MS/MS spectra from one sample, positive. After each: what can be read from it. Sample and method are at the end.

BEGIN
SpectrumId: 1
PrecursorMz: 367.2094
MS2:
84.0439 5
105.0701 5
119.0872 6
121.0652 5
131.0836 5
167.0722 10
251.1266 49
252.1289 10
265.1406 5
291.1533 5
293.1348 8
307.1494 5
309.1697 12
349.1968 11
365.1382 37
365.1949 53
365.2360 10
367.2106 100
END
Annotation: Best ion formula, uncertain: C18H32NaO6+. A better scan would help confirm this. Observed at 183 s.

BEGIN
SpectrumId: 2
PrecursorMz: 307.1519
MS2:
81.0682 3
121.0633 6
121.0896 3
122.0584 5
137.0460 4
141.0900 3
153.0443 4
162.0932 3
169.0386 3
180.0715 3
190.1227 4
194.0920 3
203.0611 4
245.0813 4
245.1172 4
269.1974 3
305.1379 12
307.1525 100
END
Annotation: Best ion formula, uncertain: C15H24NaO5+. A better scan would help confirm this. Observed at 181 s.

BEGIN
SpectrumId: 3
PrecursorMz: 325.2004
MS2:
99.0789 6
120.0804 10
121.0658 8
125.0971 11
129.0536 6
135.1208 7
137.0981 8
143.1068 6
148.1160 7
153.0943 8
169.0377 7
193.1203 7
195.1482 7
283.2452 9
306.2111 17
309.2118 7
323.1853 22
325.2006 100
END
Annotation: By mass alone: 143.1068 C8H15O2+, 120.0804 C8H10N+. Commonly read as 120.0804 (phenylalanine immonium), though other structures fit. Observed at 182 s.

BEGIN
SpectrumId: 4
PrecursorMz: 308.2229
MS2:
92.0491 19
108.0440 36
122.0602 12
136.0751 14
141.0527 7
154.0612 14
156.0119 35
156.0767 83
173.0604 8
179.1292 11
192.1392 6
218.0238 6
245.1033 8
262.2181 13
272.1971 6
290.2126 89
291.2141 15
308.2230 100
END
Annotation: Ion C18H30NO3+, likely [M+H]+ of C18H29NO3; structure open. Observed at 190 s.

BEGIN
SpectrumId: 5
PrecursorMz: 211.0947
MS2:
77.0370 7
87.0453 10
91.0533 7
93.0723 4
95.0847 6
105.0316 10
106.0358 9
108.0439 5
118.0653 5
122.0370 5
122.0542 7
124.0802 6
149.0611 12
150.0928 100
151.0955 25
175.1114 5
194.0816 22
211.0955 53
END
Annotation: Best ion formula, uncertain: C9H16NaO4+. A better scan would help confirm this. Much of the strong signal is not assigned to this ion. Observed at 179 s.

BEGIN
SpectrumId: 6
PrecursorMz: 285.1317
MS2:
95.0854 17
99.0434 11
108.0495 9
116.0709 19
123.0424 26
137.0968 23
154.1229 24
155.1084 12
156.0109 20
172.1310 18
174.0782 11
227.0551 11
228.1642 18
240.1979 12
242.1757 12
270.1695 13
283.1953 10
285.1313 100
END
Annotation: By mass alone: 154.1229 C9H16NO+, 116.0709 C5H10NO2+, 95.0854 C7H11+. Observed at 173 s.

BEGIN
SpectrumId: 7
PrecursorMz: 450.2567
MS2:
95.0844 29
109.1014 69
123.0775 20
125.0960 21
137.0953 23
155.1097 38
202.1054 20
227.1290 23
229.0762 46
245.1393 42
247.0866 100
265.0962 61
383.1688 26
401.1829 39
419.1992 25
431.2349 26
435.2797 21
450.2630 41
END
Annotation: By mass alone: 125.0960 C8H13O+, 109.1014 C8H13+. Observed at 192 s.

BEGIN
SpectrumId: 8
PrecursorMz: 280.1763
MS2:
81.0705 16 <C6H9+>
83.0855 20 <C6H11+>
91.0541 10 <C7H7+>
97.1006 23 <C7H13+>
109.0743 11
110.0841 12
121.0659 62
122.0688 10
124.0875 19
125.0958 38 <C8H13O+>
161.0921 11
171.1013 24 <C9H15O3+>
189.1139 36 <C12H15NO+•>
204.0445 17
227.1303 75
228.1299 15
245.1389 100 <C12H21O5+ (H2O + NH3 lost)>
246.1452 27
END
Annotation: Best ion formula, uncertain: C12H26NO6+. Observed at 175 s.

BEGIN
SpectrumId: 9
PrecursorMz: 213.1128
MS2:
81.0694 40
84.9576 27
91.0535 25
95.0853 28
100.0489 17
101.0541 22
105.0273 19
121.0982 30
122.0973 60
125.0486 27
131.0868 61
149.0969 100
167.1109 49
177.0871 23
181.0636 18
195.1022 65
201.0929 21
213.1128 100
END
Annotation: Ion formula C11H17O4+; adduct and structure open. Much of the strong signal is not assigned to this ion. Observed at 183 s.

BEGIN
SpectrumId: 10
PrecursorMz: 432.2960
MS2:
85.0647 8 <C5H9O+>
87.0442 22 <C4H7O2+>
104.1067 8 <C5H14NO+>
121.0626 8
125.0575 8
126.0544 9 <C6H8NO2+>
128.0706 52 <C6H10NO2+>
146.0814 100 <C6H12NO3+>
155.1026 8
207.1035 9
228.1647 8
246.1705 54 <C12H24NO4+>
287.1448 10
318.1923 38
319.1923 8
414.2902 12
417.2078 8
432.2975 100 <precursor>
END
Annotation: Best ion formula, uncertain: C22H42NO7+. Observed at 189 s.

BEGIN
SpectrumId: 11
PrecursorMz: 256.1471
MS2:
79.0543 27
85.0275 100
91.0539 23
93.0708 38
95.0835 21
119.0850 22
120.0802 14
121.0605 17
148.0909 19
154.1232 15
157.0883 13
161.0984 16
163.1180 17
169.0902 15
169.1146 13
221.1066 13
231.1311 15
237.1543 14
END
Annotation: By mass alone: 91.0539 C7H7+, 79.0543 C6H7+. Commonly read as 91.0539 (benzyl or tropylium), though other structures fit. Observed at 192 s.

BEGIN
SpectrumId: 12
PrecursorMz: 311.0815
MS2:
81.0711 3
92.0498 11 <C6H6N+>
108.0444 18 <C6H6NO+>
137.0979 4
156.0115 26 <C6H6NO2S+>
156.0771 41 <C6H10N3O2+>
157.0810 4
173.0597 4
195.1000 3
207.1009 3
218.0204 6
245.1052 7
275.2005 3
291.2155 6
292.1545 5
309.1696 24
309.2239 9
311.0818 100 <precursor>
END
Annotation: [M+H]+ of C12H14N4O4S; best candidate, uncertain: Sulfadimethoxine, COc1cc(NS(=O)(=O)c2ccc(N)cc2)nc(OC)n1. Observed at 191 s.
Possible structures for C12H14N4O4S [M+H]+ (probability): 0.58 Sulfadimethoxine, COc1cc(NS(=O)(=O)c2ccc(N)cc2)nc(OC)n1 | 0.15 Sulfadoxine, COc1ncnc(NS(=O)(=O)c2ccc(N)cc2)c1OC | 0.14 sulphamoprine, COc1cc(OC)nc(NS(=O)(=O)c2ccc(N)cc2)n1 | 0.13 something else

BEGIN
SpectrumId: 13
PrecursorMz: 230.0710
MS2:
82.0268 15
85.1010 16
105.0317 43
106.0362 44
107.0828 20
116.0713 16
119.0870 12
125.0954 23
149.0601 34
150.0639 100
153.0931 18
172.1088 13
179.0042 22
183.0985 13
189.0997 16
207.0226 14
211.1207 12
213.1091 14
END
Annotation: Unknown. Observed at 187 s.

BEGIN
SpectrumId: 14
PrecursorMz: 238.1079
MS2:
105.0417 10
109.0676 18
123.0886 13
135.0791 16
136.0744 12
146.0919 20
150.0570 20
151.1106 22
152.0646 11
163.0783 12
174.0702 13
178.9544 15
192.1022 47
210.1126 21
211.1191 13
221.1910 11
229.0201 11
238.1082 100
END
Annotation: Ion formula C12H16NO4+; adduct and structure open. Observed at 182 s.

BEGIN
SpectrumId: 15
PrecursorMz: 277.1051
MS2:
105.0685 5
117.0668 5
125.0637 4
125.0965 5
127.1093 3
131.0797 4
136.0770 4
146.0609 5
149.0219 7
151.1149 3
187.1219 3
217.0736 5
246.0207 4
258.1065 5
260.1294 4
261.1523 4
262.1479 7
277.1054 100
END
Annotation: Best ion formula, uncertain: C13H18NaO5+. This ion alone may not settle the call. Observed at 189 s.

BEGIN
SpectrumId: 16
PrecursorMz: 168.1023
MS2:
76.9336 2
82.0650 12 <C5H8N+ (C4H6O2 lost)>
84.9583 13
87.0439 14 <C4H7O2+ (C5H7N lost)>
93.0603 2
107.0625 3
110.9729 3
113.0259 4
115.9994 2
123.0861 3
124.1099 2
127.0835 2
134.0577 3
148.8779 3
149.0584 2
149.0977 2
150.0906 39 <C9H12NO+ (H2O lost)>
168.1023 100 <precursor>
END
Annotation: Ion C9H14NO2+, likely [M+H]+ of C9H13NO2; structure open. Observed at 188 s.

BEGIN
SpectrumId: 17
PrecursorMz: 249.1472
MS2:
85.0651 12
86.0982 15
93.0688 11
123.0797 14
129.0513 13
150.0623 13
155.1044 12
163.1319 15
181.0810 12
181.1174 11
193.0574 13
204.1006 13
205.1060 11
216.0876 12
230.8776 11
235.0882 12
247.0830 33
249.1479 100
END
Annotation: By mass alone: 85.0651 C5H9O+. Observed at 192 s.

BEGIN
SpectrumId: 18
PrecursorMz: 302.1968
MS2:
86.0222 37
86.0952 11
96.0800 10
112.1125 15
132.0284 100
132.1033 11
142.0862 29
153.1299 9
158.1171 9 <C8H16NO2+>
181.1236 13
188.0926 92 <C8H14NO4+>
189.0948 13
191.1095 13
255.1156 9
256.1932 36
257.1976 9
258.2059 11 <C14H28NO3+ (CO2 lost)>
302.1974 19 <precursor>
END
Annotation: Ion formula C15H28NO5+; adduct and structure open. A better scan would help confirm this. Observed at 177 s.

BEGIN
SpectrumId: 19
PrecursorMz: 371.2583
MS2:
81.0699 20 <C6H9+>
121.0655 17 <C8H9O+>
129.0697 21 <C10H9+>
131.0839 15
133.1011 14 <C10H13+>
145.1018 42 <C11H13+>
155.0873 14
157.1016 23 <C12H13+>
169.1009 20 <C13H13+>
181.1007 12 <C14H13+>
183.1174 12 <C14H15+>
197.1303 15
211.1460 14
335.2381 19
353.2471 100 <C24H33O2+ (H2O lost)>
354.2554 20 <C24H34O2+•>
369.2274 28
371.2592 38 <precursor>
END
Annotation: Best ion formula, uncertain: C24H35O3+. Observed at 190 s.

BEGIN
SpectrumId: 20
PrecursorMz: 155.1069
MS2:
85.0283 33 <C4H5O2+ (C5H10 lost)>
93.0699 17 <C7H9+ (C2H6O2 lost)>
95.0486 10 <C6H7O+ (C3H8O lost)>
95.0847 100 <C7H11+ (C2H4O2 lost)>
96.0892 9
99.0440 13 <C5H7O2+ (C4H8 lost)>
99.0799 20 <C6H11O+ (C3H4O lost)>
101.0592 10 <C5H9O2+ (C4H6 lost)>
109.1020 80 <C8H13+ (CH2O2 lost)>
110.1012 6
113.0594 11 <C6H9O2+ (C3H6 lost)>
113.9636 5
119.0867 13
127.1101 8
131.9730 8
137.0969 53 <C9H13O+ (H2O lost)>
138.1000 7
155.1072 89 <precursor>
END
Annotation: Ion C9H15O2+, likely [M+H]+ of C9H14O2; structure open. A better scan would help confirm this. Observed at 193 s.

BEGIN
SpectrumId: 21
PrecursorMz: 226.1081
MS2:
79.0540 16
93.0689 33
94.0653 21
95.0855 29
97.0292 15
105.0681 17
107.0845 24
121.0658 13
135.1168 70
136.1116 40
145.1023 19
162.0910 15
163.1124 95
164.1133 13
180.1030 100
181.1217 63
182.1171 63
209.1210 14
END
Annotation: Best ion formula, uncertain: C11H16NO4+. Observed at 194 s.

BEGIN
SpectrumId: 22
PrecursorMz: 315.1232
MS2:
105.0337 39 <C7H5O+>
106.0372 5
107.0484 17 <C7H7O+>
133.0664 6
137.0970 3
149.0601 100 <C9H9O2+>
150.0661 12
153.1280 4
175.0742 4
205.0820 3
211.0952 3
253.1031 3
261.1467 3
265.0940 4
278.1339 7
313.0732 4
313.2009 6
313.2557 6
END
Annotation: Tentatively Diethylene glycol dibenzoate, O=C(OCCOCCOC(=O)c1ccccc1)c1ccccc1 or a related isomer (C18H18O5, [M+H]+). Observed at 193 s.
Possible structures for C18H18O5 [M+H]+ (probability): 0.43 Diethylene glycol dibenzoate, O=C(OCCOCCOC(=O)c1ccccc1)c1ccccc1 | 0.57 something else

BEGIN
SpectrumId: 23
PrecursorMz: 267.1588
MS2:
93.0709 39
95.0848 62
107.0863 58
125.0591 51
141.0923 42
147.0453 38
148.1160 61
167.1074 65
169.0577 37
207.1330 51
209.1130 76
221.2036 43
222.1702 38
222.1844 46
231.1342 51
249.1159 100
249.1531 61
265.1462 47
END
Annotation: Ion formula C15H23O4+; adduct and structure open. A better scan would help confirm this. Observed at 183 s.

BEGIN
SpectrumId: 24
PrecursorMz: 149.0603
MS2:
77.0373 4
81.0320 2
81.0707 5
82.0157 2
91.0484 3
95.0490 2 <C6H7O+ (C3H2O lost)>
105.0101 2
105.0335 32 <C7H5O+ (C2H4O lost)>
105.0676 2
124.0360 2
127.0443 2
131.0026 2
131.0801 3
137.0977 2
143.0031 2
146.0316 2
146.0620 3
149.0593 100 <precursor>
END
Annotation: Ion C9H9O2+, likely [M+H]+ of C9H8O2; structure open. Observed at 184 s.
Possible structures for C9H8O2 [M+H]+ (probability): 0.30 Vinyl benzoate, C=COC(=O)c1ccccc1 | 0.70 something else

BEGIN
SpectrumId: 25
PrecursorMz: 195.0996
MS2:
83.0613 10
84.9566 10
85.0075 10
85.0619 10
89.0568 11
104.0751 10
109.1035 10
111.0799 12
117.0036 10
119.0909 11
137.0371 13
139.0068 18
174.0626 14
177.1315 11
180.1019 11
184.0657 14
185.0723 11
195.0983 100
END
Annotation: Best ion formula, uncertain: C9H16NaO3+. A better scan would help confirm this. Observed at 188 s.

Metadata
Species: Homo sapiens
Mass spectrometer: maXis
This injection: clinical group: rotavirus vaccine non-responder; extract: ethanol extraction; recent antibiotic use: <6 months; material: stool
Study: CMI - UVA Fecal Metabolomics 10.11.2018
